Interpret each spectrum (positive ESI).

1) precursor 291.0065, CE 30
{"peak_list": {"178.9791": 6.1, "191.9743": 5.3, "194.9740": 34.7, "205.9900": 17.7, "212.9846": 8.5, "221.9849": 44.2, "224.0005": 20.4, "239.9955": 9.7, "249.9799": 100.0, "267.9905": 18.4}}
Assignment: Reads as inorganic or metal-containing ion. This scan alone may not settle the call.

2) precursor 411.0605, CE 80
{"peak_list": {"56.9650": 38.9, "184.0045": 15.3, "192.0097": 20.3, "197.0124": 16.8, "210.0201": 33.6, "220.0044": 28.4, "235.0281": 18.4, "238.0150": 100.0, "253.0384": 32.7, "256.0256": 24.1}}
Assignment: Reads as metal adduct ion.

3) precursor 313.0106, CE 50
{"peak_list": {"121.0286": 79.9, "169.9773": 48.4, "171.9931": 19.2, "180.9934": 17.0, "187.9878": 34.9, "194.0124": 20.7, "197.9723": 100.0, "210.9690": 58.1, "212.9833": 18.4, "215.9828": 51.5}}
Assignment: Reads as inorganic or metal-containing ion.

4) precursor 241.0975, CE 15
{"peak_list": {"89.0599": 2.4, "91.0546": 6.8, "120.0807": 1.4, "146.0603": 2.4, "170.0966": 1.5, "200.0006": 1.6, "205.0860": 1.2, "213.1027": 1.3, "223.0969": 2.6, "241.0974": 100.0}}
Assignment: C14H13N2O2+; most likely C14H12N2O2 as [M+H]+. No structure assigned. This scan alone may not settle the call.
Peaks:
- 91.0546: C7H7+ (C7H6N2O2 lost)
- 120.0807: C8H10N+ (C6H3NO2 lost)
- 146.0603: C9H8NO+ (C5H5NO lost)
- 170.0966: C12H12N+ (C2HNO2 lost)
- 213.1027: C13H13N2O+ (CO lost)
- 241.0974: C14H13N2O2+ (precursor)

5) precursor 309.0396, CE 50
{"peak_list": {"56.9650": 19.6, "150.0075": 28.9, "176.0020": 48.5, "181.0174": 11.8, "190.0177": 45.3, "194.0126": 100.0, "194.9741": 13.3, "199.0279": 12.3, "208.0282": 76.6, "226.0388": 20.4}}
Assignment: Likely calcium adduct ion: CaC8H16N3O5Cl+.

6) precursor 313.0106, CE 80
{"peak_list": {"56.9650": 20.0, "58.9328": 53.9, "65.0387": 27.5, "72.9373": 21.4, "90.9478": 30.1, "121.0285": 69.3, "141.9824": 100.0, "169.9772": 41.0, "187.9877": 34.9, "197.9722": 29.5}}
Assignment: Reads as inorganic or metal-containing ion.

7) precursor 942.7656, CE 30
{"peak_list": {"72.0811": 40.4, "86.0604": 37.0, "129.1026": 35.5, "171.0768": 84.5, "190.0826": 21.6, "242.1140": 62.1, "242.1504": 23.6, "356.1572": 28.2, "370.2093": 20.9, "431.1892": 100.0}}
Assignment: By mass alone: 171.0768 C7H11N2O3+, 129.1026 C6H13N2O+, 86.0604 C4H8NO+, 72.0811 C4H10N+.

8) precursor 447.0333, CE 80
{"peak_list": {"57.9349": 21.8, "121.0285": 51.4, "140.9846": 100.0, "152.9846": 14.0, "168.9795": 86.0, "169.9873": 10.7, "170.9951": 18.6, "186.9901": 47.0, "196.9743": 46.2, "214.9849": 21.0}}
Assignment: Reads as inorganic or metal-containing ion.

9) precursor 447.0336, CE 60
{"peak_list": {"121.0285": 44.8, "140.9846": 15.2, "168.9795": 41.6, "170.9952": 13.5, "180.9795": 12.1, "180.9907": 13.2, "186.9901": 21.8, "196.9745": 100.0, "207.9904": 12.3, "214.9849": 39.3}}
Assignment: Reads as inorganic or metal-containing ion.

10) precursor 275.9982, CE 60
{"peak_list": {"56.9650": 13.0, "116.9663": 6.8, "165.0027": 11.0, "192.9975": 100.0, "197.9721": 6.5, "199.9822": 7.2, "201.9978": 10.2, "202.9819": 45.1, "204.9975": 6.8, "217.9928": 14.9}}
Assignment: Ion formula probably C8H11BrN3O3+.
Peaks:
- 192.9975: C5H10BrN2O+ (C3HNO2 lost)
- 199.9822: C6H7BrN3+ (C2H4O3 lost)
- 201.9978: C6H9BrN3+ (C2H2O3 lost)
- 202.9819: C6H8BrN2O+ (C2H3NO2 lost)
- 204.9975: C6H10BrN2O+ (C2HNO2 lost)
- 217.9928: C6H9BrN3O+ (C2H2O2 lost)

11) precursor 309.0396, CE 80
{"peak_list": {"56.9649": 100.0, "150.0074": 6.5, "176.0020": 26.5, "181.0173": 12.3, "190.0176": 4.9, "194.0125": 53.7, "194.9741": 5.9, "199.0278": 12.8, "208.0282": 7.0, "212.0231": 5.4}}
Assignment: Likely calcium adduct ion: CaC8H16N3O5Cl+.

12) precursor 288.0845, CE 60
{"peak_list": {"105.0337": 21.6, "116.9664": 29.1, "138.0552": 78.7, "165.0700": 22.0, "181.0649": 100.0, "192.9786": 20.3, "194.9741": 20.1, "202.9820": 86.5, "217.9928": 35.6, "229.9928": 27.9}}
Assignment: By mass alone: 138.0552 C7H8NO2+.

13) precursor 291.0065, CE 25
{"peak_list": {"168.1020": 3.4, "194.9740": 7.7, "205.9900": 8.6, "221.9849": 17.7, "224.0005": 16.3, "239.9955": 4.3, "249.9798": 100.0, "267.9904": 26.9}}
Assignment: Reads as inorganic or metal-containing ion. This scan alone may not settle the call.

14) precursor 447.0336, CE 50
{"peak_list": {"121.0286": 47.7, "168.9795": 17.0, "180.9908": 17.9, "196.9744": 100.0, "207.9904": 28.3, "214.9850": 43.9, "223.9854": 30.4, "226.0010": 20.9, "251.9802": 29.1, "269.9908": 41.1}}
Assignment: Reads as inorganic or metal-containing ion. This scan alone may not settle the call.

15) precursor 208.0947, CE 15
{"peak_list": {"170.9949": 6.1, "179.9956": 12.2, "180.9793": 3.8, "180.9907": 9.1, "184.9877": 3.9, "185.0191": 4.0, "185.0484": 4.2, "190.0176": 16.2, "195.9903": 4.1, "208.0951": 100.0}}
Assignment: Composition C9H15NNaO3+; not identified further. This ion alone may not settle the call.

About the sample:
Species named by the depositors: Homo sapiens
Dataset: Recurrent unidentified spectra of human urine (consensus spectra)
